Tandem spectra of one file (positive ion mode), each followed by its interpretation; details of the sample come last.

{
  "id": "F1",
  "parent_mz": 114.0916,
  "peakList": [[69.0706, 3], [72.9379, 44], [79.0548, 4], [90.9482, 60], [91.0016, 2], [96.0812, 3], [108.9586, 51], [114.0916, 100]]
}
Best ion formula, uncertain: C6H12NO+. Much of the strong signal is not assigned to this ion. Eluted at 1113 s.

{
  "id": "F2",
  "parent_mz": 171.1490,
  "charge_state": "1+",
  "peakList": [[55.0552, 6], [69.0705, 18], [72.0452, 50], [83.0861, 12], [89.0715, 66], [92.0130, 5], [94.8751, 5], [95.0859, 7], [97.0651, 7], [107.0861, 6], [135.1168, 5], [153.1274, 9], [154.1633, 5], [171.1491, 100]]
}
[M+H]+ of C9H18N2O; best candidate, uncertain: 3-Cyclohexyl-1,1-dimethylurea, CN(C)C(=O)NC1CCCCC1. Eluted at 1076 s.
Annotated peaks: 55.0552 C4H7+ (loss of C5H12N2O) | 69.0705 C5H9+ (loss of C4H10N2O) | 72.0452 C3H6NO+ (loss of C6H13N) | 83.0861 C6H11+ (loss of C3H8N2O) | 89.0715 C3H9N2O+ (loss of C6H10) | 95.0859 C7H11+ (loss of C2H8N2O) | 97.0651 C6H9O+ (loss of C3H10N2) | 107.0861 C8H11+ (loss of CH8N2O) | 171.1491 C9H19N2O+ (precursor)
Structure candidates for C9H18N2O [M+H]+, most likely first: 3-Cyclohexyl-1,1-dimethylurea, CN(C)C(=O)NC1CCCCC1: 0.60 | none of these: 0.40

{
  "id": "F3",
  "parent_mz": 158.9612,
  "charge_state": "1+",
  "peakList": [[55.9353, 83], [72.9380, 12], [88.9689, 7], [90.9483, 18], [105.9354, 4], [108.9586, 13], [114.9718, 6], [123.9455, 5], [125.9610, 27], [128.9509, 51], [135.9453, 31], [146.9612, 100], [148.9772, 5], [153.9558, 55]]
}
Likely inorganic or metal-containing ion. Eluted at 1092 s.

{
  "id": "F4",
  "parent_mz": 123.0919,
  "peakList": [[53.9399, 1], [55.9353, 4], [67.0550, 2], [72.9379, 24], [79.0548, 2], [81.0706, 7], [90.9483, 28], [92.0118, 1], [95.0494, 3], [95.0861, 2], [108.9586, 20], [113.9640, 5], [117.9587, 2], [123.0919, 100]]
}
Best ion formula, uncertain: C7H11N2+. The call may need more than this one scan. Eluted at 1066 s.

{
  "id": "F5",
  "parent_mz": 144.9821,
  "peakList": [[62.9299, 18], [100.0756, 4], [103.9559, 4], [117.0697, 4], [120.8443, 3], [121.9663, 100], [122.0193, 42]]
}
Likely inorganic or metal-containing ion. Eluted at 1098 s.

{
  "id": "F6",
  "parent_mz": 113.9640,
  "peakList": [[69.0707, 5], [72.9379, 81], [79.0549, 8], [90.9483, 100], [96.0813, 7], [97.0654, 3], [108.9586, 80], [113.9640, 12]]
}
Likely iron adduct ion: FeC2H4NO+. Eluted at 1068 s.

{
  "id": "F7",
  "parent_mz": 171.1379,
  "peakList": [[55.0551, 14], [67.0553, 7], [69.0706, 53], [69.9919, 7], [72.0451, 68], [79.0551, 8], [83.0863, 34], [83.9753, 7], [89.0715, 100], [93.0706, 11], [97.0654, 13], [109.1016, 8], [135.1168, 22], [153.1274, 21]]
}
C10H19O2+; most likely C10H18O2 as [M+H]+. No structure assigned. Eluted at 1084 s.

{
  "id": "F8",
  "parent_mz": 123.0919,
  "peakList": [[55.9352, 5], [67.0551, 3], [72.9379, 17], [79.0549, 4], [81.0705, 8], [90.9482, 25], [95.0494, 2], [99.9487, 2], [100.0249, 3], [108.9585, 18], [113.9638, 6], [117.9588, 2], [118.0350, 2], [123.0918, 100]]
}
Best ion formula, uncertain: C7H11N2+. The call may need more than this one scan. Eluted at 1111 s.

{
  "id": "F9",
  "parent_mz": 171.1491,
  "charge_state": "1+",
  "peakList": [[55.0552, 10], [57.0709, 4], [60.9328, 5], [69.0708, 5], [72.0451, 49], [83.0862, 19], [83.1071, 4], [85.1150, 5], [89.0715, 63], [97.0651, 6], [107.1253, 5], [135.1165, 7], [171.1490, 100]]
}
C9H19N2O+; most likely C9H18N2O as [M+H]+. No structure assigned. Eluted at 1054 s.
Annotated peaks: 55.0552 C4H7+ (loss of C5H12N2O) | 57.0709 C4H9+ (loss of C5H10N2O) | 69.0708 C5H9+ (loss of C4H10N2O) | 72.0451 C3H6NO+ (loss of C6H13N) | 83.0862 C6H11+ (loss of C3H8N2O) | 89.0715 C3H9N2O+ (loss of C6H10) | 97.0651 C6H9O+ (loss of C3H10N2) | 171.1490 C9H19N2O+ (precursor)
Structure candidates for C9H18N2O [M+H]+, most likely first: 3-Cyclohexyl-1,1-dimethylurea, CN(C)C(=O)NC1CCCCC1: 0.27 | none of these: 0.73

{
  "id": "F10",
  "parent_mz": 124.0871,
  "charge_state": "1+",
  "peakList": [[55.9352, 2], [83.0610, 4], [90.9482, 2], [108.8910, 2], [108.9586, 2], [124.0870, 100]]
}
Best ion formula, uncertain: C6H10N3+. A better scan would help confirm this. Eluted at 1055 s.

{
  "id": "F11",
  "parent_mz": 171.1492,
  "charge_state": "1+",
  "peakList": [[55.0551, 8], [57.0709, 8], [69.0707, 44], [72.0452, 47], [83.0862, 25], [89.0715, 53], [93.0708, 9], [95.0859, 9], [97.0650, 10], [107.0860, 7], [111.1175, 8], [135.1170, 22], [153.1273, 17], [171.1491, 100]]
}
[M+H]+ of C9H18N2O; best candidate, uncertain: 3-Cyclohexyl-1,1-dimethylurea, CN(C)C(=O)NC1CCCCC1. Eluted at 1099 s.
Annotated peaks: 55.0551 C4H7+ (loss of C5H12N2O) | 57.0709 C4H9+ (loss of C5H10N2O) | 69.0707 C5H9+ (loss of C4H10N2O) | 72.0452 C3H6NO+ (loss of C6H13N) | 83.0862 C6H11+ (loss of C3H8N2O) | 89.0715 C3H9N2O+ (loss of C6H10) | 93.0708 C7H9+ (loss of C2H10N2O) | 95.0859 C7H11+ (loss of C2H8N2O) | 97.0650 C6H9O+ (loss of C3H10N2) | 107.0860 C8H11+ (loss of CH8N2O) | 111.1175 C8H15+ (loss of CH4N2O) | 171.1491 C9H19N2O+ (precursor)
Structure candidates for C9H18N2O [M+H]+, most likely first: 3-Cyclohexyl-1,1-dimethylurea, CN(C)C(=O)NC1CCCCC1: 0.57 | none of these: 0.43

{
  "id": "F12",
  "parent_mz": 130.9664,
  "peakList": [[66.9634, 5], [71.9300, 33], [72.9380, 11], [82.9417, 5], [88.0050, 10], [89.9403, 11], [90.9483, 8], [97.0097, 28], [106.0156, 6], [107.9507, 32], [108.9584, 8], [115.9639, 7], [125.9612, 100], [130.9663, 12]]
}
Likely inorganic or metal-containing ion. Eluted at 1091 s.

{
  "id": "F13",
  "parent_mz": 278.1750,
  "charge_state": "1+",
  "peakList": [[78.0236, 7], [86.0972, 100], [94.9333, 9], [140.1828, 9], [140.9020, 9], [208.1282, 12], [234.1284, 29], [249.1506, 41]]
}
[M+H]+ of C16H23NO3, probably O=C(CCCCc1ccc(O)c(O)c1)N1CCCCC1. Class: Piperidines. A better scan would help confirm this. Eluted at 1088 s.
Annotated peaks: 86.0972 C5H12N+ (*N1CCCCC1)
Structure candidates for C16H23NO3 [M+H]+, most likely first: O=C(CCCCc1ccc(O)c(O)c1)N1CCCCC1: 0.75 | none of these: 0.25

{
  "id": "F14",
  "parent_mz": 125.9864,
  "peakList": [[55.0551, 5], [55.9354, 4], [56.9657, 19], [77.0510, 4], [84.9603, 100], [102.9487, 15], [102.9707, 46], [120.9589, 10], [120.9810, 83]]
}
Likely inorganic or metal-containing ion. Eluted at 1092 s.

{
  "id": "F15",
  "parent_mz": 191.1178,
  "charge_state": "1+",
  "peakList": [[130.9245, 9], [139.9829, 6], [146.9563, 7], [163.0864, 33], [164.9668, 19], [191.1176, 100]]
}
Best ion formula, uncertain: C11H15N2O+. A better scan would help confirm this. Eluted at 1110 s.

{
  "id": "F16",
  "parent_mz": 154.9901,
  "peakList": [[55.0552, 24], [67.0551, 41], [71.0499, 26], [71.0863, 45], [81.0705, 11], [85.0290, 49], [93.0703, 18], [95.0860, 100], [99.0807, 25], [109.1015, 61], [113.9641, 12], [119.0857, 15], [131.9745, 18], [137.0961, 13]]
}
Likely inorganic or metal-containing ion. A better scan would help confirm this. Eluted at 1075 s.

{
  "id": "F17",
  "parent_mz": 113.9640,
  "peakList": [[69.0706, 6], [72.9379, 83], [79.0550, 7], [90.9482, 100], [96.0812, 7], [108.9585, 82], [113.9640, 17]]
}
Likely iron adduct ion: FeC2H4NO+. Eluted at 1102 s.

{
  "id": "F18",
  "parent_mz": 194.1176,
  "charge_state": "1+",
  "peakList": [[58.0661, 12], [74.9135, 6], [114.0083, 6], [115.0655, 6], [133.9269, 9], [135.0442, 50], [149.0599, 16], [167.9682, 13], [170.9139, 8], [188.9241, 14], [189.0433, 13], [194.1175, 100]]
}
C11H16NO2+; most likely C11H15NO2 as [M+H]+. No structure assigned. A better scan would help confirm this. Eluted at 1100 s.
Annotated peaks: 58.0661 C3H8N+ (loss of C8H8O2) | 135.0442 C8H7O2+ (loss of C3H9N) | 149.0599 C9H9O2+ (loss of C2H7N) | 194.1175 C11H16NO2+ (precursor)
Structure candidates for C11H15NO2 [M+H]+, most likely first: 1,3-Benzodioxolylbutanamine, CCC(N)Cc1ccc2c(c1)OCO2: 0.07 | CNC(C)Cc1cccc(C(=O)O)c1 (in silico): 0.05 | none of these: 0.88

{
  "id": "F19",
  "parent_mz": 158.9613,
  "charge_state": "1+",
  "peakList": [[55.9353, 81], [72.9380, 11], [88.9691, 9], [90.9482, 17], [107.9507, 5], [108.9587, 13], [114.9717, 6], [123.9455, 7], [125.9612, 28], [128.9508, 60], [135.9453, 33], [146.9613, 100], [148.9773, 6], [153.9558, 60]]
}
Likely inorganic or metal-containing ion. Eluted at 1058 s.

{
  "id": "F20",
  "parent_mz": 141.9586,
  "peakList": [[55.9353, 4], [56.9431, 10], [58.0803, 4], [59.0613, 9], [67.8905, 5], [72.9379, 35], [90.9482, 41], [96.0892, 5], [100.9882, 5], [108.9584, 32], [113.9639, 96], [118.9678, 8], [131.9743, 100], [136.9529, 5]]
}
Likely inorganic or metal-containing ion. Eluted at 1087 s.

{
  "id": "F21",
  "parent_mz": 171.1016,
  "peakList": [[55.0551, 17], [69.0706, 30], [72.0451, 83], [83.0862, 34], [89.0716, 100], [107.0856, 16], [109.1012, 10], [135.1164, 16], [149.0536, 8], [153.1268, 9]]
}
The ion is C9H15O3+. A better scan would help confirm this. Eluted at 1080 s.

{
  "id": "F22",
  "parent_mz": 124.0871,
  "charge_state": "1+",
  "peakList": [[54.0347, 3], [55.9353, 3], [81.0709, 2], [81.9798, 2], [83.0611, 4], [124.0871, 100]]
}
Best ion formula, uncertain: C6H10N3+. Eluted at 1088 s.
Annotated peaks: 54.0347 C3H4N+ (loss of C3H6N2) | 83.0611 C4H7N2+ (loss of C2H3N) | 124.0871 C6H10N3+ (precursor)

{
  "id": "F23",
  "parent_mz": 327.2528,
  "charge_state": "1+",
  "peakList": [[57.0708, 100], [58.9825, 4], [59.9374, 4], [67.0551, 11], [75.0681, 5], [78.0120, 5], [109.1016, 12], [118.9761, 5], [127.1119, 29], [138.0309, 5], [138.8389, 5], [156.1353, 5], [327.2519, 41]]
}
Best ion formula, uncertain: C19H35O4+. Eluted at 1075 s.
Annotated peaks: 57.0708 C4H9+ | 67.0551 C5H7+ | 109.1016 C8H13+ | 127.1119 C8H15O+ | 327.2519 C19H35O4+ (precursor)

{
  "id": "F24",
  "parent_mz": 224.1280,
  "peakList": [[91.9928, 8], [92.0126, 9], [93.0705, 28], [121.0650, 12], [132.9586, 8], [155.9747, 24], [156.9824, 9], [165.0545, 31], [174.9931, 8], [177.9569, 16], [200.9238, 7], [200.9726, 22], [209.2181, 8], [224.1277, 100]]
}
Best ion formula, uncertain: C12H18NO3+. Eluted at 1063 s.

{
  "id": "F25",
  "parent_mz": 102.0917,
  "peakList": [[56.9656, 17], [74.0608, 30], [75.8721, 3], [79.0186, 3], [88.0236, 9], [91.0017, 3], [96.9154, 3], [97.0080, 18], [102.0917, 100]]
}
The ion is C5H12NO+. Eluted at 1092 s.

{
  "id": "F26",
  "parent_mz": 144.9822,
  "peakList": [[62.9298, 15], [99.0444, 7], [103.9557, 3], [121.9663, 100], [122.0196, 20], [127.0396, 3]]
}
Likely inorganic or metal-containing ion. Eluted at 1073 s.

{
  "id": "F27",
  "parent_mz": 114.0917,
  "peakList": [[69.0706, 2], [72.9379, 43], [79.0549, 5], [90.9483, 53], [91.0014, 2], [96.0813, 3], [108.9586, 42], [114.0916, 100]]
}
Best ion formula, uncertain: C6H12NO+. Much of the strong signal is not assigned to this ion. Eluted at 1068 s.

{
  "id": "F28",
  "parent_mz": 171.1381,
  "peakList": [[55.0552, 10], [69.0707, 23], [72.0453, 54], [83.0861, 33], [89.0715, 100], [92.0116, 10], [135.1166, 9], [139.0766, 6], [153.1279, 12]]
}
C10H19O2+; most likely C10H18O2 as [M+H]+. No structure assigned. Eluted at 1107 s.

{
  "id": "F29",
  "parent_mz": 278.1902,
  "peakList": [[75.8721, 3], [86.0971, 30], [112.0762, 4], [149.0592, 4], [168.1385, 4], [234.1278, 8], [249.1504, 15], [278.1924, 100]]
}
The ion is C20H24N+. A better scan would help confirm this. Eluted at 1088 s.
Annotated peaks: 86.0971 C5H12N+ (loss of C15H12) | 234.1278 C17H16N+ (loss of C3H8) | 278.1924 C20H24N+ (precursor)

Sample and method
MS platform: Q Exactive
Sample: method: iterative inclusion list acquisition; material: sewage sludge
Data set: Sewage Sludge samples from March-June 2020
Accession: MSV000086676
